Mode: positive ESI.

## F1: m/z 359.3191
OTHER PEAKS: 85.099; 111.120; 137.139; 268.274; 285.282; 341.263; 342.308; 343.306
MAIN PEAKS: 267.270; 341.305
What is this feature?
Tentative composition C21H43O4+. Retention time: 630 s.

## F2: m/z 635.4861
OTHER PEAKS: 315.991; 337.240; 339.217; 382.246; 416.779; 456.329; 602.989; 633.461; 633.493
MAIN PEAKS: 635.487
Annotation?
Tentative composition C36H68NaO7+. A better scan would help confirm this. Retention time: 629 s.

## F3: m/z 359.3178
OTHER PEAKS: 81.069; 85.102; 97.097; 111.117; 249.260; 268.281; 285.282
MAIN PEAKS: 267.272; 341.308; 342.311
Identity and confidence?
A weak lead: MG 18:0, C21H42O4, [M+H]+. Retention time: 628 s.

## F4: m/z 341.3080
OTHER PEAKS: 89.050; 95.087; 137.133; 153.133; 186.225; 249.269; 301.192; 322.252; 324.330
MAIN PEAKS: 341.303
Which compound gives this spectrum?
Tentative composition C21H41O3+. A better scan would help confirm this. Retention time: 630 s.

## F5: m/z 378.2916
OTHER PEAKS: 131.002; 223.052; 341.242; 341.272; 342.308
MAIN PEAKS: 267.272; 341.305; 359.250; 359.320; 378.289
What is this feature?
No confident match or formula. Retention time: 641 s.

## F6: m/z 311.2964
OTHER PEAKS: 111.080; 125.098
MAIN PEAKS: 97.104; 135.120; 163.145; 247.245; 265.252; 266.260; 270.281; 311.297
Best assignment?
Tentative composition C20H39O2+. Much of the strong signal is not assigned to this ion. Retention time: 620 s.

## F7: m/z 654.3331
OTHER PEAKS: 147.118 [C11H15+]; 393.091; 469.116 [C21H27O8P2+]; 525.180 [C25H35O8P2+]; 582.246; 639.303
MAIN PEAKS: 337.026; 581.245 [C29H43O8P2+]; 637.306 [C33H51O8P2+]; 638.309
Annotation?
Tentative composition C33H54NO8P2+. The call may need more than this one scan. (p = 0.60). Retention time: 615 s.
Ranked candidates for C33H50O8P2 [M+NH4]+: CC(C)(C)c1ccc(OP2(=O)OCC3(CO2)COP(=O)(Oc2ccc(C(C)(C)C)cc2C(C)(C)C)OC3)c(C(C)(C)C)c1 0.30 | none of these 0.70

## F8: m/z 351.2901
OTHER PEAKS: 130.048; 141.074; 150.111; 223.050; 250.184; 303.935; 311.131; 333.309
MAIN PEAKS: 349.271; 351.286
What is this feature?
Composition C20H40NaO3+; not identified further. Another ion of the same compound would help confirm this. Retention time: 634 s.

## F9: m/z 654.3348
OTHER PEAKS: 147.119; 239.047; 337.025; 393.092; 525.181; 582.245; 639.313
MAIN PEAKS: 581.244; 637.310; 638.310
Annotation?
Precursor loses NH3 to 637.310. Tentative formulas, best first: C33H53NO10P+ (96% of fragment height). Retention time: 616 s.

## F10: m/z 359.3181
OTHER PEAKS: 75.043 [C3H7O2+]; 123.117 [C9H15+]; 200.243; 230.162; 279.128; 285.285; 340.781
MAIN PEAKS: 267.270 [C18H35O+]; 341.306 [C21H41O3+]; 342.308
Best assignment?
Ion C21H43O4+, likely [M+H]+ of C21H42O4; structure open. (p = 0.80). Retention time: 627 s.

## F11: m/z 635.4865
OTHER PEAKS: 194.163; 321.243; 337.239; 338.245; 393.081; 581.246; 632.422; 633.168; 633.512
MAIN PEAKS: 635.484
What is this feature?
Tentative composition C36H68NaO7+. A better scan would help confirm this. Retention time: 627 s.

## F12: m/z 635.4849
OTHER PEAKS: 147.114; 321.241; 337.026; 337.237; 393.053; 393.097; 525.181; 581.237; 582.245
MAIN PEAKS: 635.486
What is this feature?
Tentative composition C36H68NaO7+. A better scan would help confirm this. Retention time: 625 s.

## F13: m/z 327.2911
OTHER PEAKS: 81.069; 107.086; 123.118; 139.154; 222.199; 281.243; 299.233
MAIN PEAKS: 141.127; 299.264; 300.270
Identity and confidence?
Tentative composition C20H39O3+. A better scan would help confirm this. Much of the strong signal is not assigned to this ion. Retention time: 639 s.

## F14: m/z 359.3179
OTHER PEAKS: 81.070 [C6H9+]; 83.086 [C6H11+]; 95.085 [C7H11+]; 109.104; 249.256 [C18H33+]; 268.272; 285.282
MAIN PEAKS: 267.270 [C18H35O+]; 341.306 [C21H41O3+]; 342.311
Identity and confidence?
Probably MG 18:0, C21H42O4, as [M+H]+. (p = 0.76). Retention time: 636 s.

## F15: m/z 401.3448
OTHER PEAKS: 138.066; 147.118 [C11H15+]; 163.080; 191.106 [C12H15O2+]; 263.279; 376.658; 385.330; 399.213
MAIN PEAKS: 137.060 [C8H9O2+]; 177.092 [C11H13O2+]
Identity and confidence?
Tentative composition C27H45O2+. A better scan would help confirm this. (p = 0.83). Retention time: 616 s.
Ranked candidates for C27H44O2 [M+H]+: 2,8-dimethyl-2-(4,8,12-trimethyltridecyl)chromen-6-ol, Cc1cc(O)cc2c1OC(C)(CCCC(C)CCCC(C)CCCC(C)C)C=C2 0.06 | CC(=CCCC(C)CCCC1(C)CCc2cc(O)cc(C)c2O1)CCCC(C)C 0.03 | CC(C)=CCCC(C)CCCC(C)CCCC1(C)CCc2cc(O)cc(C)c2O1 0.03 | none of these 0.88

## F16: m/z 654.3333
OTHER PEAKS: 337.025; 393.095; 394.096 [C18H22NO5P2+]; 525.183 [C25H35O8P2+]; 582.242 [C28H42NO8P2+]; 583.254; 650.936
MAIN PEAKS: 581.249; 637.309 [C33H51O8P2+]; 638.308
What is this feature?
Tentative composition C33H54NO8P2+. The call may need more than this one scan. (p = 0.66). Retention time: 617 s.
Ranked candidates for C33H50O8P2 [M+NH4]+: CC(C)(C)c1ccc(OP2(=O)OCC3(CO2)COP(=O)(Oc2ccc(C(C)(C)C)cc2C(C)(C)C)OC3)c(C(C)(C)C)c1 0.34 | none of these 0.66

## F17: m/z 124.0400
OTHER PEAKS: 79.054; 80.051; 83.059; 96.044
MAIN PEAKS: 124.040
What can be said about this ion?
Tentative composition C6H6NO2+. Retention time: 617 s.

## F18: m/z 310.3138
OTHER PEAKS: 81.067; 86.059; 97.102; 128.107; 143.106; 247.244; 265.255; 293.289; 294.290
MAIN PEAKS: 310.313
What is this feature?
Composition C20H40NO+; not identified further. A better scan would help confirm this. Retention time: 635 s.

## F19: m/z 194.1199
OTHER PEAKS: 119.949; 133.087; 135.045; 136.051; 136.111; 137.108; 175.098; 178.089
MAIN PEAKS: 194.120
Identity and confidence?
Precursor loses C3H9N to 135.045. Retention time: 630 s.

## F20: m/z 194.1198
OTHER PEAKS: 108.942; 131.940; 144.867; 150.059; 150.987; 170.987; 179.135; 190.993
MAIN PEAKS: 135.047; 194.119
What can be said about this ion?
Composition C11H16NO2+; not identified further. A better scan would help confirm this. Retention time: 632 s.

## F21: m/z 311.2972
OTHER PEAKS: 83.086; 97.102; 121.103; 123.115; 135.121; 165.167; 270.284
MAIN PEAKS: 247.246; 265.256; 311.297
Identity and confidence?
Composition C20H39O2+; not identified further. A better scan would help confirm this. Much of the strong signal is not assigned to this ion. Retention time: 621 s.

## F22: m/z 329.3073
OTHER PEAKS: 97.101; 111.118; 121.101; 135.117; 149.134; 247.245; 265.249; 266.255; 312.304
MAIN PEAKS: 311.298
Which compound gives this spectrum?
Ion C20H41O3+, likely [M+H]+ of C20H40O3; structure open. Retention time: 621 s.

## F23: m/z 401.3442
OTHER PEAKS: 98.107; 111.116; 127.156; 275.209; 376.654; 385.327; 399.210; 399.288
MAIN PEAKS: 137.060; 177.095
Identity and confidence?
Composition C27H45O2+; not identified further. A better scan would help confirm this. Much of the strong signal is not assigned to this ion. Retention time: 618 s.

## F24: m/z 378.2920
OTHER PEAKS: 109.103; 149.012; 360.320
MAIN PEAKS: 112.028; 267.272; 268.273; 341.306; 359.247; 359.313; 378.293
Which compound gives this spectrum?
Low-mass fragments fit 109.103 C8H13+. Retention time: 637 s.

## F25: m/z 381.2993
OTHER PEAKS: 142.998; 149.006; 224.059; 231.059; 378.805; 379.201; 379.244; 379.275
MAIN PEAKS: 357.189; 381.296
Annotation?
Tentative composition C21H42NaO4+. A better scan would help confirm this. Much of the strong signal is not assigned to this ion. Retention time: 631 s.

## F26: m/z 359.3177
OTHER PEAKS: 81.070 [C6H9+]; 85.100 [C6H13+]; 95.085 [C7H11+]; 97.102 [C7H13+]; 123.117 [C9H15+]; 137.134; 268.273
MAIN PEAKS: 267.271; 341.306 [C21H41O3+]; 342.310
Annotation?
Probably MG 18:0, C21H42O4, as [M+H]+. (p = 0.76). Retention time: 638 s.

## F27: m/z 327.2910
OTHER PEAKS: 97.101 [C7H13+]; 121.099; 133.087; 137.135; 163.149 [C12H19+]; 300.264; 325.337
MAIN PEAKS: 141.129 [C9H17O+]; 299.260 [C18H35O3+]; 327.293 [precursor]
Identity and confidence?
Tentative composition C20H39O3+. A better scan would help confirm this. (p = 0.85). Retention time: 640 s.

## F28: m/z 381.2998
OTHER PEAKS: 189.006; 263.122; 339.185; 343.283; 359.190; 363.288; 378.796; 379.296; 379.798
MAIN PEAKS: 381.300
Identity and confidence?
Tentative composition C21H42NaO4+. A better scan would help confirm this. Retention time: 629 s.

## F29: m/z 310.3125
OTHER PEAKS: 97.100 [C7H13+]; 109.101 [C8H13+]; 111.117 [C8H15+]; 114.091 [C6H12NO+]; 125.100; 149.135; 163.150; 275.273 [C20H35+]; 293.283 [C20H37O+]
MAIN PEAKS: 310.311 [precursor]
Which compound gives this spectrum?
A weak lead: FA 20:1 amide, C20H39NO, [M+H]+. (p = 0.64). Retention time: 638 s.

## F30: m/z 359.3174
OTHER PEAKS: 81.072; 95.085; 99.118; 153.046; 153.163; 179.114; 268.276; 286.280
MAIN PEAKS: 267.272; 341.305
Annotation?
A weak lead: MG 18:0, C21H42O4, [M+H]+. Retention time: 629 s.

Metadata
Sample origin: Mus musculus
MS platform: maXis
Preparation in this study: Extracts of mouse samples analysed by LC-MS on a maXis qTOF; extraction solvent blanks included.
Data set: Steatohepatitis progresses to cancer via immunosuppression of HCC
